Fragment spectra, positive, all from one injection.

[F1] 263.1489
227.128:100[C12H19O4+ loss of 2 H2O] 245.138:70[C12H21O5+ loss of H2O] 189.110:52 171.103:29[C9H15O3+ loss of C3H8O3] 125.098:27[C8H13O+] 228.132:18 246.139:14 107.088:13 97.102:12[C7H13+] 228.160:9 237.034:8 153.090:8[C9H13O2+] 247.110:8 143.105:7[C8H15O2+] 190.116:7 126.098:7 135.078:6 167.151:6 205.132:6 152.946:6 227.805:6 166.822:5
Interpretation: Best ion formula, uncertain: C12H23O6+. This scan alone may not settle the call. Confidence 0.84. Elutes at 3.0 min.

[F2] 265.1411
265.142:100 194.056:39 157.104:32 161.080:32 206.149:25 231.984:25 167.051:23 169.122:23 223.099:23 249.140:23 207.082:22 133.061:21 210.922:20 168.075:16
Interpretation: Best ion formula, uncertain: C15H21O4+. This scan alone may not settle the call. Elutes at 2.7 min.

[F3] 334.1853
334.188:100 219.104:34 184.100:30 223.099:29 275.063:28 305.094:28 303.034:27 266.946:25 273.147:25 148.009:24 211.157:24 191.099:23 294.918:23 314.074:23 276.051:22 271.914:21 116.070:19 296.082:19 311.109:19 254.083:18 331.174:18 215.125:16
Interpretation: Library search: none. Formula: undetermined. Small ions: 116.070 C5H10NO2+. Elutes at 2.8 min.

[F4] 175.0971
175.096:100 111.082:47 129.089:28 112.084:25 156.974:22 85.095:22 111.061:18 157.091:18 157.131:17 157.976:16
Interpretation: Ion C8H15O4+, likely [M+H]+ of C8H14O4; structure open. Elutes at 2.7 min.

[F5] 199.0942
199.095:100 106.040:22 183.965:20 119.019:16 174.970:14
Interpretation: Ion formula C8H16NaO4+; adduct and structure open. This ion alone may not settle the call. Elutes at 2.7 min.

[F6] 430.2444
430.244:100[precursor] 216.124:70[C10H18NO4+] 123.119:32 370.225:15[C19H32NO6+ loss of C2H4O2] 242.139:15[C12H20NO4+] 274.855:13 372.919:12 218.126:11 255.100:11 219.101:9[C13H15O3+] 183.164:9 410.373:9 217.122:9[C14H17O2+] 269.918:8 333.182:8 151.038:8[C8H7O3+] 298.190:8 341.054:8 124.119:7 160.081:7 249.099:7[C10H17O7+] 102.085:7
Interpretation: Tentatively COC(=O)CCC(=O)OCCN1C(C)(C)CC(OC(=O)CCC(=O)OC)CC1(C)C (C21H35NO8, [M+H]+). Likely class: Carboxylic acids and derivatives. This scan alone may not settle the call. Confidence 0.62. Elutes at 3.0 min.
Chance of each structure for C21H35NO8 [M+H]+: COC(=O)CCC(=O)OCCN1C(C)(C)CC(OC(=O)CCC(=O)OC)CC1(C)C (0.62) | none of these (0.38)

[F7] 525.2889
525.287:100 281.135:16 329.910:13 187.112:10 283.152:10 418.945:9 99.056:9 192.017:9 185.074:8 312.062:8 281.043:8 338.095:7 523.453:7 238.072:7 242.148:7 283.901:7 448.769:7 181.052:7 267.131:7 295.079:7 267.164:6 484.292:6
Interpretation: Ion formula C22H46NaO12+; adduct and structure open. This ion alone may not settle the call. Elutes at 2.8 min.

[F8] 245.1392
245.138:100[precursor] 189.113:65[C9H17O4+ loss of C3H4O] 125.095:33[C8H13O+] 227.125:27 171.100:20[C9H15O3+ loss of C3H6O2] 83.081:14 135.076:14 160.111:13 228.129:13 210.047:12 97.103:12[C7H13+] 107.089:12 97.080:10 133.070:10 195.017:10 190.117:9 101.062:7[C5H9O2+] 228.016:7 229.232:4
Interpretation: Ion formula C12H21O5+; adduct and structure open. This scan alone may not settle the call. Confidence 0.94. Elutes at 3.0 min.

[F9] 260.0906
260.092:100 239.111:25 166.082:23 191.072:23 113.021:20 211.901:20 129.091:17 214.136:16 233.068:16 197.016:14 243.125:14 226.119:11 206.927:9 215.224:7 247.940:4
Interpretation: Ion formula C12H15NNaO4+; adduct and structure open. This ion alone may not settle the call. Elutes at 2.8 min.

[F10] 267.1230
249.112:100[C14H17O4+ loss of H2O] 250.121:30 237.114:21[C13H17O4+ loss of CH2O] 175.086:17 219.069:16 115.072:14 161.095:14[C11H13O+] 186.062:14 157.071:13 159.082:13[C11H11O+] 219.104:13[C13H15O3+ loss of CH4O2] 226.029:12 232.929:12 204.076:12 220.102:11 160.083:11 173.102:11 246.125:10 188.086:10 251.116:10 265.130:10 161.055:9
Interpretation: Best ion formula, uncertain: C14H19O5+. This scan alone may not settle the call. Confidence 0.80. Elutes at 2.7 min.

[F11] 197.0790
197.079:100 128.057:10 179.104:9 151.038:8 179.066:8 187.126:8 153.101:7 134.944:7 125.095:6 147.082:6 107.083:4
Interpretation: Ion formula C8H14NaO4+; adduct and structure open. This ion alone may not settle the call. Elutes at 2.7 min.

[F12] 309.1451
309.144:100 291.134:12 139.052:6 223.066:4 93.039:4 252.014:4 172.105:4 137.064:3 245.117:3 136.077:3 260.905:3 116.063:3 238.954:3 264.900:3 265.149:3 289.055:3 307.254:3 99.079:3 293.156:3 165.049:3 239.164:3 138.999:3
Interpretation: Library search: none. Formula: undetermined. Mass differences fit H2O to 291.134. Elutes at 3.0 min.

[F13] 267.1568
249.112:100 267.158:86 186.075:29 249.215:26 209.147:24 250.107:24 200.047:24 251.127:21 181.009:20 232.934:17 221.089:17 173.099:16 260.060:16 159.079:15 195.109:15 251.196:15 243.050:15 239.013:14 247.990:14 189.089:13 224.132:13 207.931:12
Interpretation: Best ion formula, uncertain: C15H23O4+. This scan alone may not settle the call. Some main peaks are unassigned, so the spectrum may be mixed. Elutes at 2.9 min.

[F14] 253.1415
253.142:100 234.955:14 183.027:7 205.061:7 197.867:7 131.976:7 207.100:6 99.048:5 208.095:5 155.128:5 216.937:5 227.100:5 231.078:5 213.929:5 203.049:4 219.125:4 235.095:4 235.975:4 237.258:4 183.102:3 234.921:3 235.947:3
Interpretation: Best ion formula, uncertain: C12H22NaO4+. This scan alone may not settle the call. Elutes at 3.0 min.

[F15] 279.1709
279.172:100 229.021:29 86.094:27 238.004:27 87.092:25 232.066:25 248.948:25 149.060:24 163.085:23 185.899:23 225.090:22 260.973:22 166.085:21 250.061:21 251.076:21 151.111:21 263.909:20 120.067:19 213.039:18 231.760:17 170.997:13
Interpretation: Ion formula C15H23N2O3+; adduct and structure open. This scan alone may not settle the call. Elutes at 2.7 min.

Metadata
Organism or sample type: Homo sapiens
MS platform: maXis
Study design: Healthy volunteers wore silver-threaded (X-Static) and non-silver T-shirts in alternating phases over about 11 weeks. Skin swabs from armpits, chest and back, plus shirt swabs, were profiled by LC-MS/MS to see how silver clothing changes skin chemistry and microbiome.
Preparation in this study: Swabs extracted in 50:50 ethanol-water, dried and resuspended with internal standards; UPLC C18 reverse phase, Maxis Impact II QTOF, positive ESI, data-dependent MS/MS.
This injection: time: Week 7; method: reverse phase C18, positive ESI, Maxis Impact II; clinical group: healthy; material: skin swab, lower back
Dataset: Lululemon clothes study
Keywords: clothes, beauty
